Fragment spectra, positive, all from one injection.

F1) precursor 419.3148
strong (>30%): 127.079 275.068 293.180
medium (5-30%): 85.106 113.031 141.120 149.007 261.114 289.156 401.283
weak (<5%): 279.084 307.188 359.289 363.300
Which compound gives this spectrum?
Ion formula C26H43O4+; adduct and structure open. A better scan would help confirm this. Some main peaks are unassigned, so the spectrum may be mixed. Retention 796 s.

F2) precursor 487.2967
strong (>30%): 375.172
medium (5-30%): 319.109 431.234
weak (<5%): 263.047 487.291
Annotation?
Tentatively CC(C)(C)c1cc2c(c(C(C)(C)C)c1)OP(=O)(O)Oc1c(cc(C(C)(C)C)cc1C(C)(C)C)C2 (C29H43O4P, [M+H]+). Retention 806 s.
Possible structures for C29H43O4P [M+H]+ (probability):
  CC(C)(C)c1cc2c(c(C(C)(C)C)c1)OP(=O)(O)Oc1c(cc(C(C)(C)C)cc1C(C)(C)C)C2: 54%
  CC(C)(C)c1ccc2c(C(C)(C)C)c1Cc1c(C(C)(C)C)ccc(c1C(C)(C)C)OP(=O)(O)O2: 4%
  COP1(=O)Oc2c(cc(C(C)(C)C)cc2C(C)(C)C)-c2cc(C(C)(C)C)cc(C(C)(C)C)c2O1: 4%
  CC(C)(C)c1cc2c(c(C(C)(C)C)c1)Cc1c(cc(C(C)(C)C)cc1C(C)(C)C)OP(=O)(O)O2: 4%
  other: 34%
Assigned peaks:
  319.109: C17H20O4P+
  375.172: C21H28O4P+
  431.234: C25H36O4P+

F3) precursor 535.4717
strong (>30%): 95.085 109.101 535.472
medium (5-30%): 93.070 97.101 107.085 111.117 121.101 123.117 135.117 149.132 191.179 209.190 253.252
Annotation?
Best ion formula, uncertain: C34H63O4+. Retention 812 s.
Assigned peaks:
  93.070: C7H9+
  95.085: C7H11+
  97.101: C7H13+
  107.085: C8H11+
  109.101: C8H13+
  111.117: C8H15+
  121.101: C9H13+
  123.117: C9H15+
  135.117: C10H15+
  149.132: C11H17+
  191.179: C14H23+
  209.190: C14H25O+
  253.252: C17H33O+
  535.472: C34H63O4+ precursor

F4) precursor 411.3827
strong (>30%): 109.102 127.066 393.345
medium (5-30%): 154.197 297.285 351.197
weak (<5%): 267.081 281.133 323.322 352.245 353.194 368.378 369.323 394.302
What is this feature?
Best ion formula, uncertain: C26H51O3+. A better scan would help confirm this. Retention 813 s.

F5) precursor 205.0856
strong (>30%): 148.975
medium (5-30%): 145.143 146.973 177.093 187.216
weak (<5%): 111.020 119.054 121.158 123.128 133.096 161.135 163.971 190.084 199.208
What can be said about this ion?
Best ion formula, uncertain: C12H13O3+. A better scan would help confirm this. Some main peaks are unassigned, so the spectrum may be mixed. Retention 816 s.

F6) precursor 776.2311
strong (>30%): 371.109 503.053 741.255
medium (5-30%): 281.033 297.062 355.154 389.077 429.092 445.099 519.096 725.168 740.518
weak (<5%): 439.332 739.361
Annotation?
Reads as siloxane background ion. A better scan would help confirm this. Retention 822 s.

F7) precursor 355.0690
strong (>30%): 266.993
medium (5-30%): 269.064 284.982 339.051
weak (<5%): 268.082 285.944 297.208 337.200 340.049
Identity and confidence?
Reads as siloxane background ion. A better scan would help confirm this. Retention 826 s.

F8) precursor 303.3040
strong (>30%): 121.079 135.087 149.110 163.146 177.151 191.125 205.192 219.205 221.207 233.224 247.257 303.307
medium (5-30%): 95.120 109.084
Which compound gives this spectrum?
Best ion formula, uncertain: C22H39+. A better scan would help confirm this. Some main peaks are unassigned, so the spectrum may be mixed. Retention 827 s.

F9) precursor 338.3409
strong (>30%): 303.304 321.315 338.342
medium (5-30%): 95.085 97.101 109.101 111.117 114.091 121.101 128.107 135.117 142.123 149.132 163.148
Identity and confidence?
Tentatively the lipid FA 22:1 amide (C22H43NO, [M+H]+). Retention 828 s.
Assigned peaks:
  95.085: C7H11+
  97.101: C7H13+
  109.101: C8H13+
  111.117: C8H15+
  114.091: C6H12NO+
  121.101: C9H13+
  128.107: C7H14NO+
  135.117: C10H15+
  142.123: C8H16NO+
  149.132: C11H17+
  163.148: C12H19+
  303.304: C22H39+
  321.315: C22H41O+
  338.342: C22H44NO+ precursor

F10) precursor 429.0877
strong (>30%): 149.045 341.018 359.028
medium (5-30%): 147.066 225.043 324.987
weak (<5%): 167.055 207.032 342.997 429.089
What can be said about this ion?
Reads as siloxane background ion. Retention 829 s.

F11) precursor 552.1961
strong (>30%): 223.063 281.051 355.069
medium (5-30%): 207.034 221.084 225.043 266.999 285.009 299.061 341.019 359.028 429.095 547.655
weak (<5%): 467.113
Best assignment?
No formula scored well. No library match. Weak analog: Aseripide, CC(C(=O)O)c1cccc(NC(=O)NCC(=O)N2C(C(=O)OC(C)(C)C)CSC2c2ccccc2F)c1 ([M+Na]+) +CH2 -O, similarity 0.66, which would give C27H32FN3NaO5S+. Retention 838 s.

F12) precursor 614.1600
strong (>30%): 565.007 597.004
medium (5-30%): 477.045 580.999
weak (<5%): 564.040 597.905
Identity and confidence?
Reads as siloxane background ion. A better scan would help confirm this. Retention 840 s.

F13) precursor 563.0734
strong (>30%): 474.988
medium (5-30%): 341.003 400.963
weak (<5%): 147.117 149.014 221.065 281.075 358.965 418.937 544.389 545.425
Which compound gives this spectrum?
Reads as inorganic or metal-containing ion. Retention 841 s.

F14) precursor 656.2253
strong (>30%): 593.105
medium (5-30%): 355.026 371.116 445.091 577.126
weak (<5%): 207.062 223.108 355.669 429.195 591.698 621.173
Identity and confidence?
Reads as siloxane background ion. A better scan would help confirm this. Retention 846 s.

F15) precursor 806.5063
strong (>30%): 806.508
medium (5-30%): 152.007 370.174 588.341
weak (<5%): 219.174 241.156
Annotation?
Tentatively CC(C)Cc1cc(Cn2c(=O)n(Cc3cc(CC(C)C)c(O)c(C(C)(C)C)c3)c(=O)n(Cc3cc(CC(C)C)c(O)c(C(C)(C)C)c3)c2=O)cc(C(C)(C)C)c1O or a related isomer (C48H69N3O6, [M+Na]+). Likely class: Benzene and substituted derivatives. Retention 853 s.
Possible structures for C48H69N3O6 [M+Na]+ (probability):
  Irganox 3114, CC(C)(C)c1cc(Cn2c(=O)n(Cc3cc(C(C)(C)C)c(O)c(C(C)(C)C)c3)c(=O)n(Cc3cc(C(C)(C)C)c(O)c(C(C)(C)C)c3)c2=O)cc(C(C)(C)C)c1O: 30%
  CC(C)Cc1cc(Cn2c(=O)n(Cc3cc(CC(C)C)c(O)c(C(C)(C)C)c3)c(=O)n(Cc3cc(CC(C)C)c(O)c(C(C)(C)C)c3)c2=O)cc(C(C)(C)C)c1O: 3%
  other: 67%
Assigned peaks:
  152.007: C3H3N3NaO3+
  219.174: C15H23O+
  806.508: C48H69N3NaO6+ precursor

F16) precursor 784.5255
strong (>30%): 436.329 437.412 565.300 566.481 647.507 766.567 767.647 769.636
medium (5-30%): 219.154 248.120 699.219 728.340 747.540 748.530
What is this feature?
Best ion formula, uncertain: C48H70N3O6+. This ion alone may not settle the call. Retention 856 s.

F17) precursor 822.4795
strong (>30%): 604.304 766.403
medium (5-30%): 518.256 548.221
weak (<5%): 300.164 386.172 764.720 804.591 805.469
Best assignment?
Best ion formula, uncertain: C48H69KN3O6+. This ion alone may not settle the call. Retention 858 s.

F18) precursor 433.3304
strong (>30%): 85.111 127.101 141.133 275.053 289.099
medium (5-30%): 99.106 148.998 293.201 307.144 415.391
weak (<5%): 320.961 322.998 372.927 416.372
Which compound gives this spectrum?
Best ion formula, uncertain: C27H45O4+. A better scan would help confirm this. Some main peaks are unassigned, so the spectrum may be mixed. Retention 859 s.

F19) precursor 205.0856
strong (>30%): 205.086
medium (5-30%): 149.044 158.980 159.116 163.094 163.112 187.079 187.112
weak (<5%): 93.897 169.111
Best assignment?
Best ion formula, uncertain: C12H13O3+. A better scan would help confirm this. Retention 870 s.

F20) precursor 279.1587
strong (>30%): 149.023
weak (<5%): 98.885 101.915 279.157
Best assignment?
Ion C16H23O4+, likely [M+H]+ of C16H22O4; structure open. Likely class: Benzene and substituted derivatives. Retention 873 s.
Possible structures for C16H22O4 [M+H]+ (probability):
  Dibutyl phthalate, CCCCOC(=O)c1ccccc1C(=O)OCCCC: 30%
  Diisobutyl phthalate, CC(C)COC(=O)c1ccccc1C(=O)OCC(C)C: 6%
  Octyl hydrogen phthalate, CCCCCCCCOC(=O)c1ccccc1C(=O)O: 5%
  other: 59%
Assigned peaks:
  149.023: C8H5O3+
  279.157: C16H23O4+ precursor

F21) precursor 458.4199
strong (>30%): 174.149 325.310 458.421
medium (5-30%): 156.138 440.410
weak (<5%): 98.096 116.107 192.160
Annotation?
Best ion formula, uncertain: C27H56NO4+. A better scan would help confirm this. Retention 873 s.
Assigned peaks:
  156.138: C9H18NO+
  174.149: C9H20NO2+
  325.310: C21H41O2+
  440.410: C27H54NO3+
  458.421: C27H56NO4+ precursor

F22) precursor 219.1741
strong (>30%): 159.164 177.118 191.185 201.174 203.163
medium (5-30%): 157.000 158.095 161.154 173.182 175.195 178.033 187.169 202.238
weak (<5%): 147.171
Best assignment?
Best ion formula, uncertain: C15H23O+. A better scan would help confirm this. Some main peaks are unassigned, so the spectrum may be mixed. Retention 877 s.

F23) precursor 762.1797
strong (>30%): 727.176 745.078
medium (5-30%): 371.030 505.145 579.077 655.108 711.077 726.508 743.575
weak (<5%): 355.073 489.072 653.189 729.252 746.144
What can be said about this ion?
Reads as siloxane background ion. A better scan would help confirm this. Retention 890 s.

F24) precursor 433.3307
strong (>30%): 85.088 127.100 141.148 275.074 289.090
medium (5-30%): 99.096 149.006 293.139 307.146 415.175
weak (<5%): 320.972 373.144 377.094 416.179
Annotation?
Best ion formula, uncertain: C27H45O4+. A better scan would help confirm this. Some main peaks are unassigned, so the spectrum may be mixed. Retention 891 s.

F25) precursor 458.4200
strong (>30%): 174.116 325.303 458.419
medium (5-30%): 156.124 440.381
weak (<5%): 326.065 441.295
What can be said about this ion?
Ion formula C27H56NO4+; adduct and structure open. A better scan would help confirm this. Some main peaks are unassigned, so the spectrum may be mixed. Retention 894 s.

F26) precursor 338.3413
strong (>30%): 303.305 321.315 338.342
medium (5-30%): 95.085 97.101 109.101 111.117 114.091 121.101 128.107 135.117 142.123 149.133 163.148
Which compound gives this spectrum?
Tentatively the lipid FA 22:1 amide (C22H43NO, [M+H]+). Retention 897 s.
Assigned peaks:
  95.085: C7H11+
  97.101: C7H13+
  109.101: C8H13+
  111.117: C8H15+
  114.091: C6H12NO+
  121.101: C9H13+
  128.107: C7H14NO+
  135.117: C10H15+
  142.123: C8H16NO+
  149.133: C11H17+
  163.148: C12H19+
  303.305: C22H39+
  321.315: C22H41O+
  338.342: C22H44NO+ precursor

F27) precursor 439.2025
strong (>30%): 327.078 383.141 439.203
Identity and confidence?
Ion C26H32O4P+, likely [M+H]+ of C26H31O4P; structure open. Retention 901 s.
Possible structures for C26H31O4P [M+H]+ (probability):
  bis(4-tert-butylphenyl) phenyl phosphate, CC(C)(C)c1ccc(OP(=O)(Oc2ccccc2)Oc2ccc(C(C)(C)C)cc2)cc1: 30%
  bis(2-tert-butylphenyl) phenyl phosphate, CC(C)(C)c1ccccc1OP(=O)(Oc1ccccc1)Oc1ccccc1C(C)(C)C: 12%
  (2,4-ditert-butylphenyl) diphenyl phosphate, CC(C)(C)c1ccc(OP(=O)(Oc2ccccc2)Oc2ccccc2)c(C(C)(C)C)c1: 3%
  other: 55%
Assigned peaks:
  327.078: C18H16O4P+
  383.141: C22H24O4P+
  439.203: C26H32O4P+ precursor

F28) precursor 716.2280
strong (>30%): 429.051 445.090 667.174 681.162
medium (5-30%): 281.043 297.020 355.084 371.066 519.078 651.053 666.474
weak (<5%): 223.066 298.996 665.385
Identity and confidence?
Reads as siloxane background ion. A better scan would help confirm this. Retention 904 s.

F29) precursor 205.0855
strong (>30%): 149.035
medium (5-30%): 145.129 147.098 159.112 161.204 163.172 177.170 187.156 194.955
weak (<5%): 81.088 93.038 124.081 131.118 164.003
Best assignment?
Ion formula C12H13O3+; adduct and structure open. A better scan would help confirm this. Some main peaks are unassigned, so the spectrum may be mixed. Retention 908 s.

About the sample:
Instrument: LTQ Velos ETD
Sample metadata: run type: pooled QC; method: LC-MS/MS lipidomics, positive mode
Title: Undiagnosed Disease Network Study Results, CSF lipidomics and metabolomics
